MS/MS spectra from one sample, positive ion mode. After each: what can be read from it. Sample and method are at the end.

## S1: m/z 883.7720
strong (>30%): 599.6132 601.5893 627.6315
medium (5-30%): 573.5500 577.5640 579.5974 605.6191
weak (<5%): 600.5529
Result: C55H104NaO6+; most likely C55H104O6 as [M+Na]+. No structure assigned. This scan alone may not settle the call. (p = 0.92). Observed at 1733 s.
Fragment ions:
627.6315: C40H83O4+
601.5893: C39H78NaO2+

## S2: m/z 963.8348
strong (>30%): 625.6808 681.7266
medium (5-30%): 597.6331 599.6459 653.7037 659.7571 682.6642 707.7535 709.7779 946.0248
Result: Best ion formula, uncertain: C61H112NaO6+. Observed at 1769 s.

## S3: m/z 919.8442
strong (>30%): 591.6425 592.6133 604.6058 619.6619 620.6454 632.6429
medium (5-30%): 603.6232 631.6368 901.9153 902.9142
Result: Best ion formula, uncertain: C57H111N2O6+. This ion alone may not settle the call. (p = 0.73). Observed at 1735 s.
Fragment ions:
591.6425: C41H83O+

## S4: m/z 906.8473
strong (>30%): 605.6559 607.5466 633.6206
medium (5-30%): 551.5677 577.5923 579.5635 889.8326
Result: Best ion formula, uncertain: C57H112NO6+. This scan alone may not settle the call. Observed at 1772 s.

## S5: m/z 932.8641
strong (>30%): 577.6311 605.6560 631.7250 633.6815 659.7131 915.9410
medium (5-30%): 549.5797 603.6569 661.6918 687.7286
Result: Best ion formula, uncertain: C59H114NO6+. This scan alone may not settle the call. Observed at 1767 s.

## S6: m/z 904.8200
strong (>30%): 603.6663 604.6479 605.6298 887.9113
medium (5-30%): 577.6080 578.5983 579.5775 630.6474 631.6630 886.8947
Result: Best ion formula, uncertain: C57H108NO6+. What was isolated is the M+2 isotope of that ion. Observed at 1700 s.

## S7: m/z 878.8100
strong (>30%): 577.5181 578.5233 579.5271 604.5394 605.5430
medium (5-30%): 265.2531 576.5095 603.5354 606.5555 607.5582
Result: Best ion formula, uncertain: C55H106NO6+. What was isolated is the M+2 isotope of that ion. Observed at 1700 s.

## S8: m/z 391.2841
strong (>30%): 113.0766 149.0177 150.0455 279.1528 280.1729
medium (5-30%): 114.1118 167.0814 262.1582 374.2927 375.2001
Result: Best ion formula, uncertain: C24H39O4+. Much of the strong signal is not assigned to this ion. Observed at 1787 s.

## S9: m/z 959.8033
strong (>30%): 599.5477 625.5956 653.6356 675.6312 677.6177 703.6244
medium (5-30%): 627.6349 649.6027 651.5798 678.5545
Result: Best ion formula, uncertain: C61H108NaO6+. This ion alone may not settle the call. Observed at 1716 s.

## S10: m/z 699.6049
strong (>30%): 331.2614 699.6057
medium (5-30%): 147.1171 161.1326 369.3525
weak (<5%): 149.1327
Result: Likely the lipid CE 20:2 (C47H80O2, [M+Na]+). (p = 0.71). Observed at 1767 s.
Fragment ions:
699.6057: precursor
369.3525: C27H45+
331.2614: C20H36NaO2+
161.1326: C12H17+
149.1327: C11H17+
147.1171: C11H15+

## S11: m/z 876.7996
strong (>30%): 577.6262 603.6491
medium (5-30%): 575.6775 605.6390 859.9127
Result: The ion is C55H106NO6+. This scan alone may not settle the call. Observed at 1698 s.

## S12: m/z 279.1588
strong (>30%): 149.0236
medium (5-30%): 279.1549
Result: C16H23O4+; most likely C16H22O4 as [M+H]+. No structure assigned. (p = 0.77). Observed at 1702 s.
Chance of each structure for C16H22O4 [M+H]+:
27% Dibutyl phthalate, CCCCOC(=O)c1ccccc1C(=O)OCCCC
7% Diisobutyl phthalate, CC(C)COC(=O)c1ccccc1C(=O)OCC(C)C
7% Octyl hydrogen phthalate, CCCCCCCCOC(=O)c1ccccc1C(=O)O
59% not listed
Fragment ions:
149.0236: C8H5O3+

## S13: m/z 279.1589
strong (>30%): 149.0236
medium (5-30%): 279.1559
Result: C16H23O4+; most likely C16H22O4 as [M+H]+. No structure assigned. (p = 0.84). Observed at 1764 s.
Chance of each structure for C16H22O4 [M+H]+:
29% Dibutyl phthalate, CCCCOC(=O)c1ccccc1C(=O)OCCCC
8% Diisobutyl phthalate, CC(C)COC(=O)c1ccccc1C(=O)OCC(C)C
7% Octyl hydrogen phthalate, CCCCCCCCOC(=O)c1ccccc1C(=O)O
3% 2-Methyl butyl propyl phthalate, CCCOC(=O)c1ccccc1C(=O)OCC(C)CC
53% not listed
Fragment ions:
149.0236: C8H5O3+

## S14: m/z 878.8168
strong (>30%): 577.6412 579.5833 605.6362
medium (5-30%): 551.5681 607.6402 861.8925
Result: The ion is C55H108NO6+. This scan alone may not settle the call. Observed at 1736 s.

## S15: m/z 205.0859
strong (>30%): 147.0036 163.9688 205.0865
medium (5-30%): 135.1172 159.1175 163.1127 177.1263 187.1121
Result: Best ion formula, uncertain: C12H13O3+. This scan alone may not settle the call. Observed at 1789 s.

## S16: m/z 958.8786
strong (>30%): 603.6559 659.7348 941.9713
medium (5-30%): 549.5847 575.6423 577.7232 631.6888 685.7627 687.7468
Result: The ion is C61H116NO6+. This scan alone may not settle the call. Observed at 1766 s.

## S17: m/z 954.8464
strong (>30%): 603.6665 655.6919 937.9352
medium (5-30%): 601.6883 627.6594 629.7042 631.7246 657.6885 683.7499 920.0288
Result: Best ion formula, uncertain: C61H112NO6+. This scan alone may not settle the call. Observed at 1702 s.

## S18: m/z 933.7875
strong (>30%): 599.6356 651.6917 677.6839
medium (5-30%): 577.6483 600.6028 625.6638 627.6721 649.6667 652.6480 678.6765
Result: Best ion formula, uncertain: C59H106NaO6+. This scan alone may not settle the call. Observed at 1709 s.

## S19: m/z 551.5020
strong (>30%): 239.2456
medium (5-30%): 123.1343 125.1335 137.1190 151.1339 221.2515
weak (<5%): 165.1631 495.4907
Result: Best ion formula, uncertain: C35H67O4+. This scan alone may not settle the call. Observed at 1698 s.

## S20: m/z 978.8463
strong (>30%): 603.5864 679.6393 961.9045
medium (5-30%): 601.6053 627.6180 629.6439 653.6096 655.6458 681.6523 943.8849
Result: The ion is C63H112NO6+. This scan alone may not settle the call. Much of the strong signal is not assigned to this ion. Observed at 1688 s.

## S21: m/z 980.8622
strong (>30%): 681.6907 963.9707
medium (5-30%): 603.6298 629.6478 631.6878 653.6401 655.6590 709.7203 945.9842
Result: Best ion formula, uncertain: C63H114NO6+. Much of the strong signal is not assigned to this ion. Observed at 1710 s.

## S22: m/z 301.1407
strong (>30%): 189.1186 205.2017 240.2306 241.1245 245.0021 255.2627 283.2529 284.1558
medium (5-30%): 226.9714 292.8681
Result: Best ion formula, uncertain: C16H22NaO4+. Observed at 1764 s.

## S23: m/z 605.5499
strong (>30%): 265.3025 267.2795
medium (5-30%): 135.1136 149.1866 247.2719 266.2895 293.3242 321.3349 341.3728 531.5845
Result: Best ion formula, uncertain: C39H73O4+. Observed at 1730 s.

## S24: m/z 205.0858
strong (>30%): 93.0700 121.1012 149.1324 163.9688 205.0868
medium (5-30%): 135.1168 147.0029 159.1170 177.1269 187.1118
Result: The ion is C12H13O3+. This scan alone may not settle the call. Observed at 1762 s.

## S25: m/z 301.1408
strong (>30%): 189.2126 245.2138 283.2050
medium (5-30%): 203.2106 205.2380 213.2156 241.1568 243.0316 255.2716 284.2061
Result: The ion is C16H22NaO4+. This ion alone may not settle the call. Much of the strong signal is not assigned to this ion. Observed at 1719 s.

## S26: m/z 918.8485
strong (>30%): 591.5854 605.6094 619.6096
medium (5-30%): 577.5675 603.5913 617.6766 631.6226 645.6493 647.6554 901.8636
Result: Best ion formula, uncertain: C58H112NO6+. Observed at 1746 s.

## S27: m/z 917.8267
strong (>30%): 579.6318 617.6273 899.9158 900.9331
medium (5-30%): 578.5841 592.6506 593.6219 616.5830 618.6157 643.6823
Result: The ion is C57H109N2O6+. This ion alone may not settle the call. Observed at 1695 s.

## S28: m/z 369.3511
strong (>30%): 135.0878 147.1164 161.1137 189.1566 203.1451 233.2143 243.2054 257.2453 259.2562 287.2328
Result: Best ion formula, uncertain: C27H45+. This scan alone may not settle the call. Much of the strong signal is not assigned to this ion. Observed at 1746 s.

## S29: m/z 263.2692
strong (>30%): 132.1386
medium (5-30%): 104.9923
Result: Best ion formula, uncertain: C14H35N2O2+. (p = 0.74). Observed at 1757 s.
Fragment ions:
132.1386: C7H18NO+

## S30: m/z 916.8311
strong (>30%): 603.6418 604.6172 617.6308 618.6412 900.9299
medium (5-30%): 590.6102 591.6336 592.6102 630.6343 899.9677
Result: Best ion formula, uncertain: C58H110NO6+. Observed at 1707 s.

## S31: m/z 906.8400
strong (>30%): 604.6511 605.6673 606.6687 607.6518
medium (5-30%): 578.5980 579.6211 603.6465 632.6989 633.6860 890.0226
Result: Best ion formula, uncertain: C57H110NO6+. What was isolated is the M+2 isotope of that ion. Observed at 1737 s.

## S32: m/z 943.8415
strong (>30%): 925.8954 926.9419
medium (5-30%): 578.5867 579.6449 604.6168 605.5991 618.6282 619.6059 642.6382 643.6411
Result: Best ion formula, uncertain: C59H111N2O6+. This ion alone may not settle the call. Much of the strong signal is not assigned to this ion. Observed at 1698 s.

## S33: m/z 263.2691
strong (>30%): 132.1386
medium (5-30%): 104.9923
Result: Best ion formula, uncertain: C14H35N2O2+. (p = 0.74). Observed at 1790 s.
Fragment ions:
132.1386: C7H18NO+

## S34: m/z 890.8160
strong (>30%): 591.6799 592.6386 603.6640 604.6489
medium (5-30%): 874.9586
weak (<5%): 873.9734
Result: Best ion formula, uncertain: C56H108NO6+. (p = 0.82). Observed at 1703 s.
Fragment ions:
592.6386: C40H82NO+
591.6799: C42H87+

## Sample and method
Sample origin: Homo sapiens
Mass spectrometer: LTQ Orbitrap Velos
Extract: chloroform/methanol lipid phase (MPLEx)
Method: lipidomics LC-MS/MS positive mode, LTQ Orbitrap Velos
Time: 8 h
Material: hepatocarcinoma cell line cells
Treatment: mock infection (no virus)
Dataset: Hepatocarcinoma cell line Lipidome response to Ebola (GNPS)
Keywords: omics, lipidomics, Ebola
